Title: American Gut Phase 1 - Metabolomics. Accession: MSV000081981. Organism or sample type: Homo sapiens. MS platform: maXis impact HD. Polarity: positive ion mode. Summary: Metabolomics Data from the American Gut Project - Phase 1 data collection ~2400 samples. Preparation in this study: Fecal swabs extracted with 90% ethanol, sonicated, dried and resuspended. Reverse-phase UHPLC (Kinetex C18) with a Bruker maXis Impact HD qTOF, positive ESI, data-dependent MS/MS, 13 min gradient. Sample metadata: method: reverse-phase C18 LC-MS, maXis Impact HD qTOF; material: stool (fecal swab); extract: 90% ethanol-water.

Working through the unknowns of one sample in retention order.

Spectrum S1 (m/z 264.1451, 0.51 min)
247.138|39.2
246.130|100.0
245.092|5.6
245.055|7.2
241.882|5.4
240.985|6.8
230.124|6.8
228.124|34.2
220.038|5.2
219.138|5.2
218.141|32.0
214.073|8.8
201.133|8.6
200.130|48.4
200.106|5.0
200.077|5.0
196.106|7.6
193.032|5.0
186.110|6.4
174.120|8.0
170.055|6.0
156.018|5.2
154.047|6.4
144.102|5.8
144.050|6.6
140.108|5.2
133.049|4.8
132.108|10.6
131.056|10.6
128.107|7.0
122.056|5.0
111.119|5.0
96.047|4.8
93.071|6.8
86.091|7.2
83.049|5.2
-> The ion is C11H22NO6+. This scan alone may not settle the call. Some main peaks are unassigned, so the spectrum may be mixed.

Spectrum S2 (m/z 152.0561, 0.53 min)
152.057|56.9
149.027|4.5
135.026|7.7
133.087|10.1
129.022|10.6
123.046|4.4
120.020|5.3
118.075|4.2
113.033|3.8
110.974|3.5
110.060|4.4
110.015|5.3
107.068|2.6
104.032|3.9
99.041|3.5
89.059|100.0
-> The ion is C5H6N5O+. This scan alone may not settle the call. Some main peaks are unassigned, so the spectrum may be mixed.

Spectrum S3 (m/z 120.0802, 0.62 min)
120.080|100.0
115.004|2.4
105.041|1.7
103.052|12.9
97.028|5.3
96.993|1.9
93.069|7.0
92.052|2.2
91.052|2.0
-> Best ion formula, uncertain: C8H10N+.

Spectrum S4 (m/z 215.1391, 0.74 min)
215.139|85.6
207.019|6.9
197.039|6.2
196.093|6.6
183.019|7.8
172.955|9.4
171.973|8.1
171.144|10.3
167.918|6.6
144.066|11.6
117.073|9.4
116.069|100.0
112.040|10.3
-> The ion is C10H19N2O3+. This scan alone may not settle the call.

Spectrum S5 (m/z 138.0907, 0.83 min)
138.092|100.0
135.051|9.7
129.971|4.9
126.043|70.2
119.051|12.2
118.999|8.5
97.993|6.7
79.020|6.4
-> Best ion formula, uncertain: C8H12NO+. This scan alone may not settle the call.

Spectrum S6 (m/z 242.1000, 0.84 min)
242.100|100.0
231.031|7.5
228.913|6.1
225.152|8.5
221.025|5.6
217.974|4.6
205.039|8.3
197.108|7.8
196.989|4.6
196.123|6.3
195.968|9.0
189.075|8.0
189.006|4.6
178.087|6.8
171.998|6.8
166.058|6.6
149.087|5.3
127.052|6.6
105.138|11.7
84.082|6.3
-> The ion is C9H17NNaO5+. Another ion of the same compound would help confirm this.

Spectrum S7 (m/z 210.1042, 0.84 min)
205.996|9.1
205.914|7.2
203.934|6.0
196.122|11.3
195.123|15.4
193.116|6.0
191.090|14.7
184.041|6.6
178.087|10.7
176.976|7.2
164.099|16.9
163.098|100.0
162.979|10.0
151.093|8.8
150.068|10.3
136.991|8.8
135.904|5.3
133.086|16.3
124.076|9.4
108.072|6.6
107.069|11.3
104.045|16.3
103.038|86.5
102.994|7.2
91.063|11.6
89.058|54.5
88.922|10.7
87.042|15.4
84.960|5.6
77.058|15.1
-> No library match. No confident formula.

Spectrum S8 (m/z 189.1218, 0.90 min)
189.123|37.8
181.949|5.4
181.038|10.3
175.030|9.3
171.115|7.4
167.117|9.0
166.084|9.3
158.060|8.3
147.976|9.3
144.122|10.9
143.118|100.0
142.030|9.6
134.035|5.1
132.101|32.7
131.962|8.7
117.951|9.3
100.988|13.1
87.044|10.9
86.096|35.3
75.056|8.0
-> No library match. No confident formula. Low-mass fragments fit 143.118 C7H15N2O+, 87.044 C4H7O2+, 86.096 C5H12N+. Possible markers: 86.096 (leucine or isoleucine immonium).

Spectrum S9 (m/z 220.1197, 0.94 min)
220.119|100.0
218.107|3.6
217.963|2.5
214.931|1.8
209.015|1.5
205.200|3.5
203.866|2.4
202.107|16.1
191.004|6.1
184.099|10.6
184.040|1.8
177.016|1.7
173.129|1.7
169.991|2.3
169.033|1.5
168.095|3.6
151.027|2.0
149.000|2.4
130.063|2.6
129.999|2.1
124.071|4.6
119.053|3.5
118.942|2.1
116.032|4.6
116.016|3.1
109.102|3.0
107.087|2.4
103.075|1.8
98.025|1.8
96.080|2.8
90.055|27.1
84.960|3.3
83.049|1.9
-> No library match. No confident formula. Neutral losses: 2 H2O to 184.099. Low-mass fragments fit 103.075 C5H11O2+, 96.080 C6H10N+, 90.055 C3H8NO2+.

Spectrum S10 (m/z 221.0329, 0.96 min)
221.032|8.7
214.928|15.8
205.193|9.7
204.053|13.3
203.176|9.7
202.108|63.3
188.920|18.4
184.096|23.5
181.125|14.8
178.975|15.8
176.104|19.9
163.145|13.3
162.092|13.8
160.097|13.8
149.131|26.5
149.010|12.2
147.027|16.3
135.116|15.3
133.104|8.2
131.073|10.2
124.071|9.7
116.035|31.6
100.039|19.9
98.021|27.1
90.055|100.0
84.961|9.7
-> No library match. No confident formula. Low-mass fragments fit 116.035 C4H6NO3+, 100.039 C4H6NO2+, 90.055 C3H8NO2+.

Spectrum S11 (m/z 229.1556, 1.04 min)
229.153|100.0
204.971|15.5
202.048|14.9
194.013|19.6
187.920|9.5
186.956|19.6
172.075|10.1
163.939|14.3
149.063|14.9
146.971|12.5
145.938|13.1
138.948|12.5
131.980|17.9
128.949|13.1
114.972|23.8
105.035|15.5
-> Best ion formula, uncertain: C11H21N2O3+. This scan alone may not settle the call. Some main peaks are unassigned, so the spectrum may be mixed.

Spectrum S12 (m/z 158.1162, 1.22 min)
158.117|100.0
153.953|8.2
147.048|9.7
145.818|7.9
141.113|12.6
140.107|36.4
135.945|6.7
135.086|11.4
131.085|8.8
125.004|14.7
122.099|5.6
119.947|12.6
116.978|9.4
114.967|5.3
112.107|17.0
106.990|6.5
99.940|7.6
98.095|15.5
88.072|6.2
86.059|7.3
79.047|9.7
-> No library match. No confident formula. Neutral losses: C2H4O2 to 98.095. Low-mass fragments fit 140.107 C8H14NO+.

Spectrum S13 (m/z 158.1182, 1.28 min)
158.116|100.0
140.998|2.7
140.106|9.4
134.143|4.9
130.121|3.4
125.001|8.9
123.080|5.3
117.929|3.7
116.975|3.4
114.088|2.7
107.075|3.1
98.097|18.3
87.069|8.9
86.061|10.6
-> Likely formula C8H15NO2 ([M+H]+, ion C8H16NO2+).

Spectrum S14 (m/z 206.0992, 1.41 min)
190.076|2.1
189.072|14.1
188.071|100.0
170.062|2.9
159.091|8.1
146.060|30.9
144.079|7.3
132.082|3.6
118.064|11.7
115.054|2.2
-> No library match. No confident formula. Low-mass fragments fit 144.079 C10H10N+, 118.064 C8H8N+.

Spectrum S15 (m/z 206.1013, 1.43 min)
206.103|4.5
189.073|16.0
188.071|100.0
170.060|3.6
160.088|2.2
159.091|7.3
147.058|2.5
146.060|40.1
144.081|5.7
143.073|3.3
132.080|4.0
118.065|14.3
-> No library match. No confident formula. Low-mass fragments fit 144.081 C10H10N+, 118.065 C8H8N+.

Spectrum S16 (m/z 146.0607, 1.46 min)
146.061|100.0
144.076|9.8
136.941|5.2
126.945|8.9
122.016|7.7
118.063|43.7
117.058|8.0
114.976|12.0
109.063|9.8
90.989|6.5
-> Best ion formula, uncertain: C9H8NO+. This scan alone may not settle the call.
